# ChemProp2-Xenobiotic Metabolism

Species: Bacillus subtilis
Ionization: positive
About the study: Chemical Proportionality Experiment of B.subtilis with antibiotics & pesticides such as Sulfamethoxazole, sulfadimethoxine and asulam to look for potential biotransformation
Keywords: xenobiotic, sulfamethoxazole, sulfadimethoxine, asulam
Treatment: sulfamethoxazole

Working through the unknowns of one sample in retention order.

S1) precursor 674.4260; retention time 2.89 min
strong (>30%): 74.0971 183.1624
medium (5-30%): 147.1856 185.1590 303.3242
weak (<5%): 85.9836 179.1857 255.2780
Low-mass fragments fit 74.0971 C4H12N+. Formula candidates: C38H60NO9+ (53% of fragment height).

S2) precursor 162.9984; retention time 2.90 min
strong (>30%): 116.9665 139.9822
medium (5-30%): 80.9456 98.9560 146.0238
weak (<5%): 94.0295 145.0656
Reads as inorganic or metal-containing ion.

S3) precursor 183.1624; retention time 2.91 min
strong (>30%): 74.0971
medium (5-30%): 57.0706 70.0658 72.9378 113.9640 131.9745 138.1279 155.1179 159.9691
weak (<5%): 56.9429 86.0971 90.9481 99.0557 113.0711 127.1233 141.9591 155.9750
Low-mass fragments fit 138.1279 C9H16N+.

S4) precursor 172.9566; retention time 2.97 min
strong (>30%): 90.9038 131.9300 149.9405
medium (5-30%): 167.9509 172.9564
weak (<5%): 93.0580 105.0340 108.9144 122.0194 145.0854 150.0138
Reads as inorganic or metal-containing ion.

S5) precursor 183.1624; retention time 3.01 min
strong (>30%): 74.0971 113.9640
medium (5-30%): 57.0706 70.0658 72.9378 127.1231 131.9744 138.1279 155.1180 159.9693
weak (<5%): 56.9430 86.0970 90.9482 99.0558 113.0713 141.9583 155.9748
Low-mass fragments fit 138.1279 C9H16N+, 127.1231 C7H15N2+.

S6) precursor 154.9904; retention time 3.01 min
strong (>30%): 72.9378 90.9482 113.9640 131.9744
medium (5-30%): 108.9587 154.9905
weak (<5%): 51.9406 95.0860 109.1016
Reads as inorganic or metal-containing ion.

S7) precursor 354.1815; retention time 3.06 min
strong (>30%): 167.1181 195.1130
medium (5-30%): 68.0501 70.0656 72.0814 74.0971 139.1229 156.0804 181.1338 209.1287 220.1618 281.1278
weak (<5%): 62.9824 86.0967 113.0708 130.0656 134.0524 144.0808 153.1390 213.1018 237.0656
Best ion formula, uncertain: C20H24N3O3+.
Fragment ions: 68.0501: C4H6N+ | 70.0656: C4H8N+ | 72.0814: C4H10N+ | 74.0971: C4H12N+ | 86.0967: C5H12N+ | 139.1229: C8H15N2+ | 156.0804: C11H10N+ loss of C9H14N2O3 | 167.1181: C9H15N2O+ loss of C11H9NO2 | 181.1338: C10H17N2O+ loss of C10H7NO2 | 195.1130: C10H15N2O2+ loss of C10H9NO | 209.1287: C11H17N2O2+ loss of C9H7NO

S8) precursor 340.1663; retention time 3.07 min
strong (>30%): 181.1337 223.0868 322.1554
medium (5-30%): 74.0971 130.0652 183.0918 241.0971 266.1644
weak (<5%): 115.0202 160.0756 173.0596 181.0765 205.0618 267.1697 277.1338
Best ion formula, uncertain: C19H22N3O3+. This scan alone may not settle the call.
Fragment ions: 74.0971: C4H12N+ | 130.0652: C9H8N+ | 160.0756: C10H10NO+ loss of C9H12N2O2 | 181.1337: C10H17N2O+ loss of C9H5NO2 | 183.0918: C12H11N2+ loss of C7H11NO3 | 205.0618: C10H9N2O3+ loss of C9H13N | 223.0868: C14H11N2O+ loss of C5H11NO2 | 241.0971: C14H13N2O2+ loss of C5H9NO | 322.1554: C19H20N3O2+ loss of H2O

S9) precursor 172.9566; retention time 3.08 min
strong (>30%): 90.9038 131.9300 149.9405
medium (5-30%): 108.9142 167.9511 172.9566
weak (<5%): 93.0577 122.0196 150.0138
Reads as inorganic or metal-containing ion.

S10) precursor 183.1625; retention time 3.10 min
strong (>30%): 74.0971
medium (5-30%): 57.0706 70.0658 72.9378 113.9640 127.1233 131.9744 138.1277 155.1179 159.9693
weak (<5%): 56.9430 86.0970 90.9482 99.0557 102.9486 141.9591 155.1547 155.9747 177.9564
Low-mass fragments fit 138.1277 C9H16N+, 127.1233 C7H15N2+, 74.0971 C4H12N+.

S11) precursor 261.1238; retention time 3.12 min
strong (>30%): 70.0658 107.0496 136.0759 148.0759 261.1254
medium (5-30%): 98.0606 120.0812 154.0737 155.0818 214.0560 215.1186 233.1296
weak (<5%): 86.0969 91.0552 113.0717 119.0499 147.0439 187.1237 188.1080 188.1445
[M+H]+ of C14H16N2O3; probably cyclo(tyrosyl-prolyl), O=C1NC(Cc2ccc(O)cc2)C(=O)N2CCCC12 or a near isomer. Likely class: Carboxylic acids and derivatives.
Candidates for C14H16N2O3 [M+H]+, with the chance of each: cyclo(tyrosyl-prolyl), O=C1NC(Cc2ccc(O)cc2)C(=O)N2CCCC12, p=0.85 | other, p=0.15
Fragment ions: 70.0658: C4H8N+ loss of C10H9NO3 | 86.0969: C5H12N+ loss of C9H5NO3 | 98.0606: C5H8NO+ loss of C9H9NO2 | 107.0496: C7H7O+ loss of C7H10N2O2 | 113.0717: C5H9N2O+ loss of C9H8O2 | 120.0812: C8H10N+ loss of C6H7NO3 | 136.0759: C8H10NO+ loss of C6H7NO2 | 147.0439: C9H7O2+ loss of C5H10N2O | 148.0759: C9H10NO+ loss of C5H7NO2 | 155.0818: C7H11N2O2+ loss of C7H6O | 215.1186: C13H15N2O+ loss of CH2O2 | 233.1296: C13H17N2O2+ loss of CO | 261.1254: C14H17N2O3+ (precursor)

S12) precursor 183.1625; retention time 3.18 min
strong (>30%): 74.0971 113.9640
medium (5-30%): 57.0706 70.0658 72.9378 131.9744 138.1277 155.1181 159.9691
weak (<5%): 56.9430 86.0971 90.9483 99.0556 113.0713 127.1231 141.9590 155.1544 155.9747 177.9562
Low-mass fragments fit 138.1277 C9H16N+.

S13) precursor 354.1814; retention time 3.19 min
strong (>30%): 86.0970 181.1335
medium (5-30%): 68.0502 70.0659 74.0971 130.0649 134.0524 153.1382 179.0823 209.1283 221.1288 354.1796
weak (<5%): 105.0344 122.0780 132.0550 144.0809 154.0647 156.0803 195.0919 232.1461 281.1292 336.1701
Ion C20H24N3O3+, likely [M+H]+ of C20H23N3O3; structure open.
Fragment ions: 68.0502: C4H6N+ | 70.0659: C4H8N+ | 74.0971: C4H12N+ | 86.0970: C5H12N+ | 130.0649: C9H8N+ | 132.0550: C7H6N3+ | 144.0809: C10H10N+ | 153.1382: C9H17N2+ | 154.0647: C11H8N+ | 156.0803: C11H10N+ loss of C9H14N2O3 | 179.0823: C9H11N2O2+ loss of C11H13NO | 181.1335: C10H17N2O+ loss of C10H7NO2 | 195.0919: C13H11N2+ loss of C7H13NO3 | 209.1283: C11H17N2O2+ loss of C9H7NO | 221.1288: C12H17N2O2+ loss of C8H7NO | 354.1796: C20H24N3O3+ (precursor)

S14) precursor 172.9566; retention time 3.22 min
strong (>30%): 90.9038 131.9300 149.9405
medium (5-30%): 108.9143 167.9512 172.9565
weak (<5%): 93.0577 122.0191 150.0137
Reads as inorganic or metal-containing ion.

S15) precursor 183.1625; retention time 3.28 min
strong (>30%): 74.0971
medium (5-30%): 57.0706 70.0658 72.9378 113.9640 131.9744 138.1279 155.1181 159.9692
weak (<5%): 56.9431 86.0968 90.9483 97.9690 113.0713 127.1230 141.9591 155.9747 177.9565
Low-mass fragments fit 138.1279 C9H16N+.

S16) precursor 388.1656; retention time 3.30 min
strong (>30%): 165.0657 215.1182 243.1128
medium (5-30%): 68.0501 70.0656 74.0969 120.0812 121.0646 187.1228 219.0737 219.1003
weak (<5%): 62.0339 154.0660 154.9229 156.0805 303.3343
Ion C23H22N3O3+, likely [M+H]+ of C23H21N3O3; structure open.
Fragment ions: 68.0501: C4H6N+ | 70.0656: C4H8N+ | 74.0969: C4H12N+ | 120.0812: C8H10N+ | 121.0646: C8H9O+ | 156.0805: C11H10N+ | 165.0657: C8H9N2O2+ | 187.1228: C12H15N2+ | 215.1182: C13H15N2O+ loss of C10H7NO2 | 243.1128: C14H15N2O2+ loss of C9H7NO

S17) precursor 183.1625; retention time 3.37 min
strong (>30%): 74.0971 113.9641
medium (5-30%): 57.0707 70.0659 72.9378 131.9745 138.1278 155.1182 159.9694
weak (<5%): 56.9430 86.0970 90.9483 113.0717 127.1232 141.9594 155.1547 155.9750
Low-mass fragments fit 138.1278 C9H16N+.

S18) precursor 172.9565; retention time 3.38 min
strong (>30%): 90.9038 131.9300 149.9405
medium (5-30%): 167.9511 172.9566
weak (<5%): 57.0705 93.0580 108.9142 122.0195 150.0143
Reads as inorganic or metal-containing ion.

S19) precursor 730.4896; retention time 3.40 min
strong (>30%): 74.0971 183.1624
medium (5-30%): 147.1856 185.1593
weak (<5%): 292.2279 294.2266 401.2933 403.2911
Formula candidates: C42H68NO9+ (66% of fragment height). If right, neutral C42H67NO9, [M+H]+. If C42H68NO9+: peaks explained: 292.2279 C18H30NO2+, 74.0971 C4H12N+.
